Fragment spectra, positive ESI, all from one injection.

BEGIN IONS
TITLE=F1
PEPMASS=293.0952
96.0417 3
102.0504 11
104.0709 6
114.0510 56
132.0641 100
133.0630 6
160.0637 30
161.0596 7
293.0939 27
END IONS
Likely EDTA, O=C(O)CN(CCN(CC(=O)O)CC(=O)O)CC(=O)O (C10H16N2O8, [M+H]+). A better scan would help confirm this. Estimated probability 0.70. RT 270 s.
Peaks: 104.0709: C4H10NO2+; 132.0641: C5H10NO3+; 133.0630: C9H9O+; 293.0939: C10H17N2O8+ (precursor)
Structure candidates for C10H16N2O8 [M+H]+, most likely first: EDTA, O=C(O)CN(CCN(CC(=O)O)CC(=O)O)CC(=O)O: 0.70; O=COCN(CCN(CC(=O)O)CC(=O)O)CC(=O)O: 0.04; O=CC(O)N(CCN(CC(=O)O)CC(=O)O)CC(=O)O: 0.04; none of these: 0.22

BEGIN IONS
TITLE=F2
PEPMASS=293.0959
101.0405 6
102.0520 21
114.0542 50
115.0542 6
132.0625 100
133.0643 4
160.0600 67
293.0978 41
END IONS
Composition C10H17N2O8+; not identified further. A better scan would help confirm this. RT 272 s.

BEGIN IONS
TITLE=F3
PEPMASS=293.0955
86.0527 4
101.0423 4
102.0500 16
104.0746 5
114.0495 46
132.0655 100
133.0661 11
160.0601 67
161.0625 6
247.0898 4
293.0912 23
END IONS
Likely EDTA, O=C(O)CN(CCN(CC(=O)O)CC(=O)O)CC(=O)O (C10H16N2O8, [M+H]+). A better scan would help confirm this. Estimated probability 0.70. RT 274 s.
Peaks: 132.0655: C5H10NO3+; 160.0601: C6H10NO4+
Structure candidates for C10H16N2O8 [M+H]+, most likely first: EDTA, O=C(O)CN(CCN(CC(=O)O)CC(=O)O)CC(=O)O: 0.70; O=COCN(CCN(CC(=O)O)CC(=O)O)CC(=O)O: 0.04; O=CC(O)N(CCN(CC(=O)O)CC(=O)O)CC(=O)O: 0.04; none of these: 0.22

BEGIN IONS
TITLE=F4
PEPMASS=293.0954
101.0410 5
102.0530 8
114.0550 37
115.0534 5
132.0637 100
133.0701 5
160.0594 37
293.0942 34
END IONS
C10H16N2O8, seen as [M+H]+; assigned to EDTA, O=C(O)CN(CCN(CC(=O)O)CC(=O)O)CC(=O)O. RT 276 s.

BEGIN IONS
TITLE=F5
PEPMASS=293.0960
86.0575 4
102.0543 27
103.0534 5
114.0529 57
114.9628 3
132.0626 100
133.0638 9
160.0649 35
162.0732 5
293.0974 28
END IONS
Composition C10H17N2O8+; not identified further. A better scan would help confirm this. RT 277 s.

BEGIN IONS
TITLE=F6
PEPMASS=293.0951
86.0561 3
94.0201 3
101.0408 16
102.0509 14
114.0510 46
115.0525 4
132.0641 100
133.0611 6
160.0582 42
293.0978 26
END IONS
Ion formula probably C10H17N2O8+. A better scan would help confirm this. RT 281 s.

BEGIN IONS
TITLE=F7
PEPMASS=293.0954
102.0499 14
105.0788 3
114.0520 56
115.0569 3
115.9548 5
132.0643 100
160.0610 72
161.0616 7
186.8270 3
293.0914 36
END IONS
Ion formula probably C10H17N2O8+. A better scan would help confirm this. RT 283 s.

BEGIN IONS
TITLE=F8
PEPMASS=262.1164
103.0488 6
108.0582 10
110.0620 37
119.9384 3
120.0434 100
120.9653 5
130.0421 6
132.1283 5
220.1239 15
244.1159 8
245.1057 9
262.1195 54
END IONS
C13H16N3O3+; most likely C13H15N3O3 as [M+H]+. No structure assigned. Estimated probability 0.77. RT 302 s.
Peaks: 103.0488: C3H7N2O2+; 120.0434: C7H6NO+; 262.1195: C13H16N3O3+ (precursor)

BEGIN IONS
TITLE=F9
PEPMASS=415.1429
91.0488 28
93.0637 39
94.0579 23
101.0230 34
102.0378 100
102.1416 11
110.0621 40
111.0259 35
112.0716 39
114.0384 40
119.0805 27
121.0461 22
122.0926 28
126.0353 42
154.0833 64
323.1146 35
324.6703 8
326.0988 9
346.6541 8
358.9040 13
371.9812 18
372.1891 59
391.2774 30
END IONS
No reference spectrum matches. Formula: undetermined. Fragments with one fitting formula: 119.0805 C4H11N2O2+, 101.0230 C4H5O3+. RT 303 s.

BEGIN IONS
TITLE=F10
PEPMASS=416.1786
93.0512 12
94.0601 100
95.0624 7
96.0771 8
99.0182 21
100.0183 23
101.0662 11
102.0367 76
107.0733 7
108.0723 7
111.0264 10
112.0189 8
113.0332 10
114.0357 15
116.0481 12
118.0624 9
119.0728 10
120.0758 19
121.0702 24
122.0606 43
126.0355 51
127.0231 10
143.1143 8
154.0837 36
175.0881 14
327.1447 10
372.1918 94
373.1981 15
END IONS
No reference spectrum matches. Formula: undetermined. Losses from the precursor: CO2 to 372.1918. Fragments with one fitting formula: 116.0481 C8H6N+, 113.0332 C4H5N2O2+, 99.0182 C3H3N2O2+. RT 312 s.

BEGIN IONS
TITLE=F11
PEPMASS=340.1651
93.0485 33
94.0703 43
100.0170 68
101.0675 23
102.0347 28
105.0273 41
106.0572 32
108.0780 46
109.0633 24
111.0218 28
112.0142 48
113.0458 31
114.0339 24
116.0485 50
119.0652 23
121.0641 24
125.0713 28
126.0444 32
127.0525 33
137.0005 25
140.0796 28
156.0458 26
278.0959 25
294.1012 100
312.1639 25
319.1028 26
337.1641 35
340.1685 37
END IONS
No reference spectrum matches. Formula: undetermined. Fragments with one fitting formula: 116.0485 C8H6N+. RT 315 s.

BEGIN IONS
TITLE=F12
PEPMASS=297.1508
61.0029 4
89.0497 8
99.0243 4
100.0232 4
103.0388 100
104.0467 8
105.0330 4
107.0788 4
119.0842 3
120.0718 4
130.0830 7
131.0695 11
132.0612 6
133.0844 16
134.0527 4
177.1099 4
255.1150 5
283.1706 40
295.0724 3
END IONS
Ion formula probably C12H25O8+. A better scan would help confirm this. Estimated probability 0.75. RT 317 s.
Peaks: 103.0388: C4H7O3+; 105.0330: C7H5O+; 131.0695: C6H11O3+; 133.0844: C6H13O3+

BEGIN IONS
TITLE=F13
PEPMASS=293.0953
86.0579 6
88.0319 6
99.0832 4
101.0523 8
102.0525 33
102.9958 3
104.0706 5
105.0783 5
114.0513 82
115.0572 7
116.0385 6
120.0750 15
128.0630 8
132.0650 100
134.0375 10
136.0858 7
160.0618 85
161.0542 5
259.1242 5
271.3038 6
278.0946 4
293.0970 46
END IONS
[M+H]+ of C10H16N2O8; best candidate, uncertain: EDTA, O=C(O)CN(CCN(CC(=O)O)CC(=O)O)CC(=O)O. A better scan would help confirm this. Estimated probability 0.69. RT 318 s.
Peaks: 104.0706: C4H10NO2+; 132.0650: C5H10NO3+; 160.0618: C9H8N2O+•; 161.0542: C5H9N2O4+; 293.0970: C10H17N2O8+ (precursor)
Structure candidates for C10H16N2O8 [M+H]+, most likely first: EDTA, O=C(O)CN(CCN(CC(=O)O)CC(=O)O)CC(=O)O: 0.69; O=COCN(CCN(CC(=O)O)CC(=O)O)CC(=O)O: 0.04; O=CC(O)N(CCN(CC(=O)O)CC(=O)O)CC(=O)O: 0.04; none of these: 0.23

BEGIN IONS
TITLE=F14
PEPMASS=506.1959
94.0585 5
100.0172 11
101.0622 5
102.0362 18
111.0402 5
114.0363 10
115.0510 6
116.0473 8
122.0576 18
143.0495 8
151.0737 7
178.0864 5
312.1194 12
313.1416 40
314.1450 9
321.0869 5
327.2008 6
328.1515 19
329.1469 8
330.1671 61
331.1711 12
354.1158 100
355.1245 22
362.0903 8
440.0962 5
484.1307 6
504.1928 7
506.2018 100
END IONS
C25H32NO10+; most likely C25H31NO10 as [M+H]+. No structure assigned. A better scan would help confirm this. Estimated probability 0.79. RT 324 s.
Peaks: 151.0737: C9H11O2+; 312.1194: C18H18NO4+; 313.1416: C19H21O4+; 328.1515: C19H22NO4+; 330.1671: C19H24NO4+; 354.1158: C16H20NO8+; 355.1245: C16H21NO8+•; 506.2018: C25H32NO10+ (precursor)

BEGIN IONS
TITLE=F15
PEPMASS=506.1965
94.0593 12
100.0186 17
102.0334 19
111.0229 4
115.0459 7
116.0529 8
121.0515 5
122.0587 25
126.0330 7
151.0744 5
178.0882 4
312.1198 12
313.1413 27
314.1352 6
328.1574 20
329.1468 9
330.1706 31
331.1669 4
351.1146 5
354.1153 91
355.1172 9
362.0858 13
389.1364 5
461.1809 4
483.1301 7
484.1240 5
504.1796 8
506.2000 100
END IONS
C25H32NO10+; most likely C25H31NO10 as [M+H]+. No structure assigned. A better scan would help confirm this. Estimated probability 0.74. RT 327 s.
Peaks: 102.0334: C7H4N+; 122.0587: C7H8NO+; 151.0744: C9H11O2+; 312.1198: C18H18NO4+; 313.1413: C19H21O4+; 314.1352: C18H20NO4+; 331.1669: C23H23O2+; 354.1153: C16H20NO8+; 362.0858: C17H16NO8+; 389.1364: C24H21O5+; 506.2000: C25H32NO10+ (precursor)

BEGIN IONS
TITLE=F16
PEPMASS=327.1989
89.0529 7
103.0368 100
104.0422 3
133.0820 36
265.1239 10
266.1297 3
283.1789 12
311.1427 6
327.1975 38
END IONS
Composition C14H31O8+; not identified further. This ion alone may not settle the call. Some main peaks are unassigned, so the spectrum may be mixed. RT 331 s.

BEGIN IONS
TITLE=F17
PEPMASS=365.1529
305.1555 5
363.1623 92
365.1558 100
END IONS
Ion formula probably C14H30KO8+. This ion alone may not settle the call. RT 333 s.

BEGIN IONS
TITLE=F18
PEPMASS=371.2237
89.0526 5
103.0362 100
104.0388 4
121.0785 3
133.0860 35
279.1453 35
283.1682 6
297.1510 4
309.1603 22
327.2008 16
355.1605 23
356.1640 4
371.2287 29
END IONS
Composition C16H35O9+; not identified further. This ion alone may not settle the call. Some main peaks are unassigned, so the spectrum may be mixed. RT 340 s.

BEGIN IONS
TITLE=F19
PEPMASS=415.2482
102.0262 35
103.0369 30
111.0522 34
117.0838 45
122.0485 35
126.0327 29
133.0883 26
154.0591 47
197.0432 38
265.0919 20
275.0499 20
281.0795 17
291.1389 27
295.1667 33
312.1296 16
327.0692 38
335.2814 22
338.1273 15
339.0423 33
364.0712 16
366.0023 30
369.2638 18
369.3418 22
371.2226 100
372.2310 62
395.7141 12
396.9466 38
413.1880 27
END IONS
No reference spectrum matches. Formula: undetermined. Losses from the precursor: HPO3 to 335.2814. RT 341 s.

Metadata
Species: Homo sapiens
Mass spectrometer: micrOTOF-Q II
Project: Study on the metabolomics and lipidomics approach of cells infected by SARS-CoV-2 virus
Repository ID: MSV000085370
